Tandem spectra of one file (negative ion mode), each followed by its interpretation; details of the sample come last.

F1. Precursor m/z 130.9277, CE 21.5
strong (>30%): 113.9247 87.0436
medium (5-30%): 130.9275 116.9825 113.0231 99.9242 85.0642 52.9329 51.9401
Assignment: Likely inorganic or metal-containing ion. RT 15.3 min.

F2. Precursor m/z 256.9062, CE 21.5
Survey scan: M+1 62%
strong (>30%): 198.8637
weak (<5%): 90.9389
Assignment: Likely inorganic or metal-containing ion. This scan alone may not settle the call. RT 15.3 min.

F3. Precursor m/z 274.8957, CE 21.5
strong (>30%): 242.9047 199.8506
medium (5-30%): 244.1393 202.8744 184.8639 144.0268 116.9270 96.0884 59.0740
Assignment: Likely inorganic or metal-containing ion. RT 15.3 min.

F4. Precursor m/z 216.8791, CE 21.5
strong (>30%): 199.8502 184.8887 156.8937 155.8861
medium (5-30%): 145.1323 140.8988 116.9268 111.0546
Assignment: Likely inorganic or metal-containing ion. RT 15.4 min.

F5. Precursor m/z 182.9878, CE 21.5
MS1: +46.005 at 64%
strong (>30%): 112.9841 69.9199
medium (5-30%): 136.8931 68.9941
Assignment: Likely inorganic or metal-containing ion. RT 15.4 min.

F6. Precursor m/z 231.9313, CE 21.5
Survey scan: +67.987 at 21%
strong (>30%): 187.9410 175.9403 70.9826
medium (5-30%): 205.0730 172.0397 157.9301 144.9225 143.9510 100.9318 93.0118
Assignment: Likely inorganic or metal-containing ion. RT 15.4 min.

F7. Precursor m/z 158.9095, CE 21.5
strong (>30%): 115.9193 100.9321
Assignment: Likely inorganic or metal-containing ion. The spectrum may be mixed. RT 15.4 min.

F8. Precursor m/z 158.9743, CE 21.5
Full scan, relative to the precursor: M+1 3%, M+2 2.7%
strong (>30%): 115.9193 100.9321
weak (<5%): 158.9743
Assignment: Likely inorganic or metal-containing ion. RT 15.4 min.

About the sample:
Organism or sample type: Solanum lycopersicum
Acquired on: Thermo Q Exactive Plus Orbitrap
Run details: strain: Moneymaker; extract: isopropanol/chloroform/methanol lipid extraction; treatment: control (no waterlogging); material: roots; method: C30 reversed phase, negative mode; chromatography: Reversed phase; Thermo Accucore C30 (150 x 2.1mm,2.6um)
Dataset: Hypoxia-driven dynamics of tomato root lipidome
